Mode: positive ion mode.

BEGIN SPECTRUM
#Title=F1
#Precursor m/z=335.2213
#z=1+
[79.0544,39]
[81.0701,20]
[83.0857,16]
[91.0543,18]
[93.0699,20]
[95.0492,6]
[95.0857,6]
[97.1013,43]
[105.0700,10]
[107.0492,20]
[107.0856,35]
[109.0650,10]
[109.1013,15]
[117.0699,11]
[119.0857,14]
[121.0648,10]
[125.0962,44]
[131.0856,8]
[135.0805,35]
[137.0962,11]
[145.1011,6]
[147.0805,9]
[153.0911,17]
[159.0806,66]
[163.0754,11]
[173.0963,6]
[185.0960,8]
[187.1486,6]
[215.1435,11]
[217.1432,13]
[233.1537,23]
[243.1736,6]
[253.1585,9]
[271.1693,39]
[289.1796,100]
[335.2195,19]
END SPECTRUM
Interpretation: A weak lead: FA 18:5;O2 ethyl ester, C20H30O4, [M+H]+. Estimated probability 0.75. Eluted at 12.2 min.
Fragment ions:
- 335.2195 precursor
- 289.1796 C18H25O3+
- 271.1693 C18H23O2+
- 253.1585 C18H21O+
- 243.1736 C17H23O+
- 233.1537 C15H21O2+
- 217.1432 C11H21O4+
- 215.1435 C15H19O+
- 187.1486 C14H19+
- 173.0963 C12H13O+
- 163.0754 C10H11O2+
- 159.0806 C11H11O+
- 153.0911 C9H13O2+
- 147.0805 C10H11O+
- 145.1011 C11H13+
- 137.0962 C9H13O+
- 135.0805 C9H11O+
- 131.0856 C10H11+
- 125.0962 C8H13O+
- 121.0648 C8H9O+
- 119.0857 C9H11+
- 117.0699 C9H9+
- 109.1013 C8H13+
- 109.0650 C7H9O+
- 107.0856 C8H11+
- 107.0492 C7H7O+
- 105.0700 C8H9+
- 97.1013 C7H13+
- 95.0857 C7H11+
- 95.0492 C6H7O+
- 93.0699 C7H9+
- 91.0543 C7H7+
- 83.0857 C6H11+
- 81.0701 C6H9+
- 79.0544 C6H7+

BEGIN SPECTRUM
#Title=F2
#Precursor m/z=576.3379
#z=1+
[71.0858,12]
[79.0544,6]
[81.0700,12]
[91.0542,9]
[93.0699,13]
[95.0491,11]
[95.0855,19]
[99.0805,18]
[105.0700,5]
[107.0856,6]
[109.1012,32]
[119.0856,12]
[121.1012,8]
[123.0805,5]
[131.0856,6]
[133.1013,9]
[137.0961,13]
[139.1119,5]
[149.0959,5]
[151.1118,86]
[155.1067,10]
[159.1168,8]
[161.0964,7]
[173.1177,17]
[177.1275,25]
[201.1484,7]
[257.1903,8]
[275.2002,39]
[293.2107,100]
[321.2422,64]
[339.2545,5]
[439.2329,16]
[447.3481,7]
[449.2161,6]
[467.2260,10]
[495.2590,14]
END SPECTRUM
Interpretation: Tentative composition C28H50NO11+. Another ion of the same compound would help confirm this. Estimated probability 0.62. Eluted at 12.2 min.
Fragment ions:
- 495.2590 C26H39O9+
- 339.2545 C20H35O4+
- 321.2422 C20H33O3+
- 293.2107 C18H29O3+
- 275.2002 C18H27O2+
- 257.1903 C18H25O+
- 201.1484 C11H21O3+
- 177.1275 C12H17O+
- 173.1177 C9H17O3+
- 161.0964 C11H13O+
- 159.1168 C12H15+
- 155.1067 C9H15O2+
- 151.1118 C10H15O+
- 149.0959 C10H13O+
- 139.1119 C9H15O+
- 137.0961 C9H13O+
- 133.1013 C10H13+
- 131.0856 C10H11+
- 123.0805 C8H11O+
- 121.1012 C9H13+
- 119.0856 C9H11+
- 109.1012 C8H13+
- 107.0856 C8H11+
- 105.0700 C8H9+
- 99.0805 C6H11O+
- 95.0855 C7H11+
- 95.0491 C6H7O+
- 93.0699 C7H9+
- 91.0542 C7H7+
- 81.0700 C6H9+
- 79.0544 C6H7+
- 71.0858 C5H11+

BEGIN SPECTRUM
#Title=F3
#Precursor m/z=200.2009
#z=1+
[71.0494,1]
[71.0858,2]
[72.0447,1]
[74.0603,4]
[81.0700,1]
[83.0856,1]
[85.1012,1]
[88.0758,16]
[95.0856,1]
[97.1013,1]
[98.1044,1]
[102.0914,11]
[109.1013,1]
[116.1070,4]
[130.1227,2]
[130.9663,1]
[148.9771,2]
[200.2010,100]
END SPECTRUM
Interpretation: Likely Dodecanamide, CCCCCCCCCCCC(N)=O or a close isomer (C12H25NO, [M+H]+). Estimated probability 0.81. Eluted at 12.2 min.
Candidates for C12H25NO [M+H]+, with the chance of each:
- Dodecanamide, CCCCCCCCCCCC(N)=O (0.81)
- something else (0.19)
Fragment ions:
- 200.2010 precursor
- 130.1227 C7H16NO+
- 116.1070 C6H14NO+
- 109.1013 C8H13+
- 102.0914 C5H12NO+
- 97.1013 C7H13+
- 95.0856 C7H11+
- 88.0758 C4H10NO+
- 85.1012 C6H13+
- 83.0856 C6H11+
- 81.0700 C6H9+
- 74.0603 C3H8NO+
- 72.0447 C3H6NO+
- 71.0858 C5H11+
- 71.0494 C4H7O+

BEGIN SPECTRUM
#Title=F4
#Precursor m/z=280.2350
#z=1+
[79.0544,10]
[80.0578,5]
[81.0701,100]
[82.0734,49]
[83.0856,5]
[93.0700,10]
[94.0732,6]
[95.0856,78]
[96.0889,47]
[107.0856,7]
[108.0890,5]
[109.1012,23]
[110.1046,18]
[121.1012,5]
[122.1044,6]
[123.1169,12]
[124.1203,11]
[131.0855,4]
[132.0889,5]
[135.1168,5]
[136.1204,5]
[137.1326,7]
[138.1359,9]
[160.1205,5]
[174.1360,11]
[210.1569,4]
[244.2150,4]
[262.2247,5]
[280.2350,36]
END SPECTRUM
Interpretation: A weak lead: FA 18:2;O, C18H32O3, [M+H-H2O]+. What was isolated is the M+1 isotope of that ion. Estimated probability 0.52. Eluted at 12.3 min.

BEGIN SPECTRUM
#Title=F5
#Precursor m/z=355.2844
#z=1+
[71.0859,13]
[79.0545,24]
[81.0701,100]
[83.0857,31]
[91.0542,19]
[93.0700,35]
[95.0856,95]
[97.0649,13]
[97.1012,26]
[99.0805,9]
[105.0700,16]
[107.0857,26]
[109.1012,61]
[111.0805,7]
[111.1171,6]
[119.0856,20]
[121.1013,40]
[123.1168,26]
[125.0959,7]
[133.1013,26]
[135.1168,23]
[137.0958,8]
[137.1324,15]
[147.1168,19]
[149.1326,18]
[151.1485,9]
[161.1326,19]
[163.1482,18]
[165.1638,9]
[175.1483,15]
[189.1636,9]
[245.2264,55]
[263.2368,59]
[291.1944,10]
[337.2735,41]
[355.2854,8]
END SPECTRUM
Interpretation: Likely formula C21H38O4 ([M+H]+, ion C21H39O4+). Estimated probability 0.95. Eluted at 12.4 min.
Fragment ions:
- 355.2854 precursor
- 337.2735 C21H37O3+
- 263.2368 C18H31O+
- 245.2264 C18H29+
- 189.1636 C14H21+
- 175.1483 C13H19+
- 165.1638 C12H21+
- 163.1482 C12H19+
- 161.1326 C12H17+
- 151.1485 C11H19+
- 149.1326 C11H17+
- 147.1168 C11H15+
- 137.1324 C10H17+
- 137.0958 C9H13O+
- 135.1168 C10H15+
- 133.1013 C10H13+
- 125.0959 C8H13O+
- 123.1168 C9H15+
- 121.1013 C9H13+
- 119.0856 C9H11+
- 111.1171 C8H15+
- 111.0805 C7H11O+
- 109.1012 C8H13+
- 107.0857 C8H11+
- 105.0700 C8H9+
- 99.0805 C6H11O+
- 97.1012 C7H13+
- 97.0649 C6H9O+
- 95.0856 C7H11+
- 93.0700 C7H9+
- 91.0542 C7H7+
- 83.0857 C6H11+
- 81.0701 C6H9+
- 79.0545 C6H7+
- 71.0859 C5H11+

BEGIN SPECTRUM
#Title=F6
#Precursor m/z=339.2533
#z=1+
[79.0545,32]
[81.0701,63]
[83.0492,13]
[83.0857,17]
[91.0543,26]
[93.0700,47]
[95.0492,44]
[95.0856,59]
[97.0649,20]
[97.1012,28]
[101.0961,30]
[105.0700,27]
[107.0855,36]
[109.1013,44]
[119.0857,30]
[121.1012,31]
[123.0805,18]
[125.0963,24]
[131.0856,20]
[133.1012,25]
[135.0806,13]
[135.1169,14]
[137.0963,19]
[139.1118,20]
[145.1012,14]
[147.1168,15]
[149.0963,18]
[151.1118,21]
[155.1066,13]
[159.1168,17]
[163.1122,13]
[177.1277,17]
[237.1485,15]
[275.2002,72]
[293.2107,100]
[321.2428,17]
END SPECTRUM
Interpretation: A weak lead: FA 18:3;O2 ethyl ester, C20H34O4, [M+H]+. Estimated probability 0.51. Eluted at 12.4 min.
Fragment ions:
- 321.2428 C20H33O3+
- 293.2107 C18H29O3+
- 275.2002 C18H27O2+
- 237.1485 C14H21O3+
- 177.1277 C12H17O+
- 163.1122 C11H15O+
- 159.1168 C12H15+
- 155.1066 C9H15O2+
- 151.1118 C10H15O+
- 149.0963 C10H13O+
- 147.1168 C11H15+
- 145.1012 C11H13+
- 139.1118 C9H15O+
- 137.0963 C9H13O+
- 135.1169 C10H15+
- 135.0806 C9H11O+
- 133.1012 C10H13+
- 131.0856 C10H11+
- 125.0963 C8H13O+
- 123.0805 C8H11O+
- 121.1012 C9H13+
- 119.0857 C9H11+
- 109.1013 C8H13+
- 107.0855 C8H11+
- 105.0700 C8H9+
- 101.0961 C6H13O+
- 97.1012 C7H13+
- 97.0649 C6H9O+
- 95.0856 C7H11+
- 95.0492 C6H7O+
- 93.0700 C7H9+
- 91.0543 C7H7+
- 83.0857 C6H11+
- 83.0492 C5H7O+
- 81.0701 C6H9+
- 79.0545 C6H7+

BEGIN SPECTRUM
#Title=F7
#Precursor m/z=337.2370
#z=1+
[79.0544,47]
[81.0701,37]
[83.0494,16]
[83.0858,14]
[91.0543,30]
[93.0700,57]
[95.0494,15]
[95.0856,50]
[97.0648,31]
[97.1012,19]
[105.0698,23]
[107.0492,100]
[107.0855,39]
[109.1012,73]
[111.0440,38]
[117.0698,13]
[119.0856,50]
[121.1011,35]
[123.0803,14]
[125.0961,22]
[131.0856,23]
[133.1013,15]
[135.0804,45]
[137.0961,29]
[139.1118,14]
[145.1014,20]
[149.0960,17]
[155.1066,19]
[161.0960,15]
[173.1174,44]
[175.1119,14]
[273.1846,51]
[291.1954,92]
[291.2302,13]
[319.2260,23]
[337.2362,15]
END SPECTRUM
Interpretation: A weak lead: FA 18:4;O2 ethyl ester, C20H32O4, [M+H]+. Estimated probability 0.65. Eluted at 12.5 min.
Fragment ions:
- 337.2362 precursor
- 319.2260 C20H31O3+
- 291.1954 C18H27O3+
- 273.1846 C18H25O2+
- 175.1119 C12H15O+
- 173.1174 C9H17O3+
- 161.0960 C11H13O+
- 155.1066 C9H15O2+
- 149.0960 C10H13O+
- 145.1014 C11H13+
- 139.1118 C9H15O+
- 137.0961 C9H13O+
- 135.0804 C9H11O+
- 133.1013 C10H13+
- 131.0856 C10H11+
- 125.0961 C8H13O+
- 123.0803 C8H11O+
- 121.1011 C9H13+
- 119.0856 C9H11+
- 117.0698 C9H9+
- 111.0440 C6H7O2+
- 109.1012 C8H13+
- 107.0855 C8H11+
- 107.0492 C7H7O+
- 105.0698 C8H9+
- 97.1012 C7H13+
- 97.0648 C6H9O+
- 95.0856 C7H11+
- 95.0494 C6H7O+
- 93.0700 C7H9+
- 91.0543 C7H7+
- 83.0858 C6H11+
- 83.0494 C5H7O+
- 81.0701 C6H9+
- 79.0544 C6H7+

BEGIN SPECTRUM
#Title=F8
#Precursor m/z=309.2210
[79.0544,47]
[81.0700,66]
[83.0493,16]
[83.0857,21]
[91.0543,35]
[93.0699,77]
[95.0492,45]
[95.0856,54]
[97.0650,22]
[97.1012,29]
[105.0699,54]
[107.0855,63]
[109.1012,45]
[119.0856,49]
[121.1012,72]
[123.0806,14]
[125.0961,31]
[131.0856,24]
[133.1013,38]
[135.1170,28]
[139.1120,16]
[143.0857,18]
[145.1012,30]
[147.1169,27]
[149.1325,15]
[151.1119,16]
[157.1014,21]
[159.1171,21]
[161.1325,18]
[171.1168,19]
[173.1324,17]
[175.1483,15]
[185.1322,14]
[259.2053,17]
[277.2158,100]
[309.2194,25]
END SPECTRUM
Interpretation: The ion is C22H29O+. A better scan would help confirm this. Estimated probability 0.95. Eluted at 12.5 min.
Candidates, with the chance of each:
- CC(C=CC=C(C)C=CC1C(C)=CC(O)CC1(C)C)=CC=CC=O as [M+H-H2O]+ (0.15)
- CC(C=CC=C(C)C=CC=CC1=C(C)C=CCC1(C)C)=CC=O as [M+H]+ (0.09)
- 2,6,11,15-tetramethyloctadeca-2,4,6,8,10,12,14,16-octaenal, CC=CC(C)=CC=CC(C)=CC=CC=C(C)C=CC=C(C)C=O as [M+H]+ (0.03)
- something else (0.73)
Fragment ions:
- 309.2194 precursor
- 259.2053 C18H27O+
- 185.1322 C14H17+
- 175.1483 C13H19+
- 173.1324 C13H17+
- 171.1168 C13H15+
- 161.1325 C12H17+
- 159.1171 C12H15+
- 157.1014 C12H13+
- 151.1119 C10H15O+
- 149.1325 C11H17+
- 147.1169 C11H15+
- 145.1012 C11H13+
- 143.0857 C11H11+
- 139.1120 C9H15O+
- 135.1170 C10H15+
- 133.1013 C10H13+
- 131.0856 C10H11+
- 125.0961 C8H13O+
- 123.0806 C8H11O+
- 121.1012 C9H13+
- 119.0856 C9H11+
- 109.1012 C8H13+
- 107.0855 C8H11+
- 105.0699 C8H9+
- 97.1012 C7H13+
- 97.0650 C6H9O+
- 95.0856 C7H11+
- 95.0492 C6H7O+
- 93.0699 C7H9+
- 91.0543 C7H7+
- 83.0857 C6H11+
- 83.0493 C5H7O+
- 81.0700 C6H9+
- 79.0544 C6H7+

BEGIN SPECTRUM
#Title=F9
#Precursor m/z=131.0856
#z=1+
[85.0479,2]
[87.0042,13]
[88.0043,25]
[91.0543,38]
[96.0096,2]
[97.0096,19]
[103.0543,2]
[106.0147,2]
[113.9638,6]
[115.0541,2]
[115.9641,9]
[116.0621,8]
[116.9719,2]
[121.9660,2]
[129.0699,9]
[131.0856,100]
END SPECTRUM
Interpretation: Tentative composition C10H11+. Eluted at 12.5 min.

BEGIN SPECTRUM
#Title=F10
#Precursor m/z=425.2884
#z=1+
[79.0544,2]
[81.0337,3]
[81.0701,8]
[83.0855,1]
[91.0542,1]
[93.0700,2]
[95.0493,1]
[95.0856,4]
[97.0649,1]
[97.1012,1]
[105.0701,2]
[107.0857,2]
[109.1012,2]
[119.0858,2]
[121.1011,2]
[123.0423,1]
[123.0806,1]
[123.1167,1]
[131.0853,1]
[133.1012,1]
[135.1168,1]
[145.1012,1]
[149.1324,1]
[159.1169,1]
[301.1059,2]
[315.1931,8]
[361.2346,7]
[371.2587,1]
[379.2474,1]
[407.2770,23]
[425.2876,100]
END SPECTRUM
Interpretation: Tentative composition C22H42NaO6+. Estimated probability 0.58. Eluted at 12.5 min.
Fragment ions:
- 425.2876 precursor
- 407.2770 C22H40NaO5+
- 379.2474 C20H36NaO5+
- 159.1169 C12H15+
- 149.1324 C11H17+
- 145.1012 C11H13+
- 135.1168 C10H15+
- 133.1012 C10H13+
- 131.0853 C10H11+
- 123.1167 C9H15+
- 123.0806 C8H11O+
- 123.0423 C5H8NaO2+
- 121.1011 C9H13+
- 119.0858 C9H11+
- 109.1012 C8H13+
- 107.0857 C8H11+
- 105.0701 C8H9+
- 97.1012 C7H13+
- 97.0649 C6H9O+
- 95.0856 C7H11+
- 95.0493 C6H7O+
- 93.0700 C7H9+
- 91.0542 C7H7+
- 83.0855 C6H11+
- 81.0701 C6H9+
- 81.0337 C5H5O+
- 79.0544 C6H7+

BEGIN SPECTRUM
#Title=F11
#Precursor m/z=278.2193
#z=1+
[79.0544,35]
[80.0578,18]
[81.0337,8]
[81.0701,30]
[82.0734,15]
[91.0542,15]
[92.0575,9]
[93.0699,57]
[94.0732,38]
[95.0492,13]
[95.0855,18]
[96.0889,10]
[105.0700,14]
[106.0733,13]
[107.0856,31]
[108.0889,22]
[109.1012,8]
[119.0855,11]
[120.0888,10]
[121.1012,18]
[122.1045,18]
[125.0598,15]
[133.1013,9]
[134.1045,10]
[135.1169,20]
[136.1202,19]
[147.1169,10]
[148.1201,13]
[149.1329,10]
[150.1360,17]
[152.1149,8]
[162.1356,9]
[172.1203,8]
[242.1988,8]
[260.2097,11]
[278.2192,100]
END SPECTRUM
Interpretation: The ion is C18H29O2+. What was isolated is the M+1 isotope of that ion. Estimated probability 0.98. Eluted at 12.5 min.

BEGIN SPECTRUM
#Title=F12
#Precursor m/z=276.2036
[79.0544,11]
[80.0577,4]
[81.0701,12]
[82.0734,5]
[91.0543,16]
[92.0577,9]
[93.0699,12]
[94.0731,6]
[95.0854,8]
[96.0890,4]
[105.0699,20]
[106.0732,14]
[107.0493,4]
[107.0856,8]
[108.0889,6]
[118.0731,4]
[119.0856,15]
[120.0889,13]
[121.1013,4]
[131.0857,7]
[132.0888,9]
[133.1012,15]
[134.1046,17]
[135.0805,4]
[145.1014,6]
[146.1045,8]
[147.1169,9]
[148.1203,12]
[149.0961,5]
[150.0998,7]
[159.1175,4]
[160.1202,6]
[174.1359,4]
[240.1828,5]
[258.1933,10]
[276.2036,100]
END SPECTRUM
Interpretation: Tentative composition C18H27O2+. What was isolated is the M+1 isotope of that ion. Estimated probability 0.75. Eluted at 12.6 min.

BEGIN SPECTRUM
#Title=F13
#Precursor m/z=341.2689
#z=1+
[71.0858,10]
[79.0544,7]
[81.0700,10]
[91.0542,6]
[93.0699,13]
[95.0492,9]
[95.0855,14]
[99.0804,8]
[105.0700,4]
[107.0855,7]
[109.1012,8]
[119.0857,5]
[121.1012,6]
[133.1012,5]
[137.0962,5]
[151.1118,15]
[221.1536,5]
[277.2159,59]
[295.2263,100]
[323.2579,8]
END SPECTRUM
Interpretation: A weak lead: FA 18:2;O2 ethyl ester, C20H36O4, [M+H]+. Estimated probability 0.50. Eluted at 12.6 min.
Fragment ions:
- 323.2579 C20H35O3+
- 295.2263 C18H31O3+
- 277.2159 C18H29O2+
- 151.1118 C10H15O+
- 137.0962 C9H13O+
- 133.1012 C10H13+
- 121.1012 C9H13+
- 119.0857 C9H11+
- 109.1012 C8H13+
- 107.0855 C8H11+
- 105.0700 C8H9+
- 99.0804 C6H11O+
- 95.0855 C7H11+
- 95.0492 C6H7O+
- 93.0699 C7H9+
- 91.0542 C7H7+
- 81.0700 C6H9+
- 79.0544 C6H7+
- 71.0858 C5H11+

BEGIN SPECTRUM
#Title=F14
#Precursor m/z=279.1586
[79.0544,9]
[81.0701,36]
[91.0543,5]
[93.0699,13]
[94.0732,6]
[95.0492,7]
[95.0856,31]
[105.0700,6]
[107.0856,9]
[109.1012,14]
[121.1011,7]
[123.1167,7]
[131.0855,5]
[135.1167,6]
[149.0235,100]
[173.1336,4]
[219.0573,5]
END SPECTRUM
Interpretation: Tentatively Dibutyl phthalate, CCCCOC(=O)c1ccccc1C(=O)OCCCC or a related isomer (C16H22O4, [M+H]+). Estimated probability 0.63. Eluted at 12.7 min.
Candidates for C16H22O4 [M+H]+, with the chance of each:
- Dibutyl phthalate, CCCCOC(=O)c1ccccc1C(=O)OCCCC (0.63)
- Diisobutyl phthalate, CC(C)COC(=O)c1ccccc1C(=O)OCC(C)C (0.06)
- something else (0.31)
Fragment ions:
- 149.0235 C8H5O3+
- 135.1167 C10H15+
- 131.0855 C10H11+
- 123.1167 C9H15+
- 121.1011 C9H13+
- 109.1012 C8H13+
- 107.0856 C8H11+
- 105.0700 C8H9+
- 95.0856 C7H11+
- 95.0492 C6H7O+
- 93.0699 C7H9+
- 91.0543 C7H7+
- 81.0701 C6H9+
- 79.0544 C6H7+

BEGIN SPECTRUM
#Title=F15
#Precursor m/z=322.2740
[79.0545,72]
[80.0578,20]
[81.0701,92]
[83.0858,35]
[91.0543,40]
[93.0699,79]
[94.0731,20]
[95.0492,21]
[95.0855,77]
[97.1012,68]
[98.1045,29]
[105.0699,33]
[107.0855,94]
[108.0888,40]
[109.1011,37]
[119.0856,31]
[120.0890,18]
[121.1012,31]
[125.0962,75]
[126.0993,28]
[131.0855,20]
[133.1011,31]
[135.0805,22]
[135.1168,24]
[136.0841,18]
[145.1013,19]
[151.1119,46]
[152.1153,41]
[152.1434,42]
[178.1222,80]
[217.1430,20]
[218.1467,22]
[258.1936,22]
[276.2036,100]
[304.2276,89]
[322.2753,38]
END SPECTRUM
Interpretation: The ion is C20H36NO2+. Estimated probability 0.99. Eluted at 12.7 min.
Fragment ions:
- 322.2753 precursor
- 178.1222 C11H16NO+
- 152.1434 C10H18N+
- 151.1119 C10H15O+
- 145.1013 C11H13+
- 135.1168 C10H15+
- 135.0805 C9H11O+
- 133.1011 C10H13+
- 131.0855 C10H11+
- 125.0962 C8H13O+
- 121.1012 C9H13+
- 119.0856 C9H11+
- 109.1011 C8H13+
- 107.0855 C8H11+
- 105.0699 C8H9+
- 97.1012 C7H13+
- 95.0855 C7H11+
- 95.0492 C6H7O+
- 93.0699 C7H9+
- 91.0543 C7H7+
- 83.0858 C6H11+
- 81.0701 C6H9+
- 79.0545 C6H7+

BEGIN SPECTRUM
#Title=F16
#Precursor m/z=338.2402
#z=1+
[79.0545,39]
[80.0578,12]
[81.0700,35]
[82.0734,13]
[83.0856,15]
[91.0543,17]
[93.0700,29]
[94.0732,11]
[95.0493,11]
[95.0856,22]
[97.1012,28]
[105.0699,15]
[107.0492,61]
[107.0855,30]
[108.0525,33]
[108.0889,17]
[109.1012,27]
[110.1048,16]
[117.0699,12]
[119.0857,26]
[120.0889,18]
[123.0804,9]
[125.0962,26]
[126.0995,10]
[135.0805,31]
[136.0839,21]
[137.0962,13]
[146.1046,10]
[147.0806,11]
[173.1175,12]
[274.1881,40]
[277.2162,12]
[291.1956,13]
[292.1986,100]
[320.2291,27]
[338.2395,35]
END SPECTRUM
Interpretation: Likely formula C20H32O4 ([M+H]+, ion C20H33O4+). What was isolated is the M+1 isotope of that ion. Estimated probability 0.72. Eluted at 12.7 min.

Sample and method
Species: Solanum lycopersicum
MS platform: Q Exactive
Study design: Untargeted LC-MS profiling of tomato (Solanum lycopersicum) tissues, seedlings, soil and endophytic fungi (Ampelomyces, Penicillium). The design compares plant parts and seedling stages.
This injection: time: 48h; method: Scherzo column, positive ESI, Q Exactive; material: Seedling; extract: methanol-water (1:1)
Title: Tomato Endophyte Positive Mode
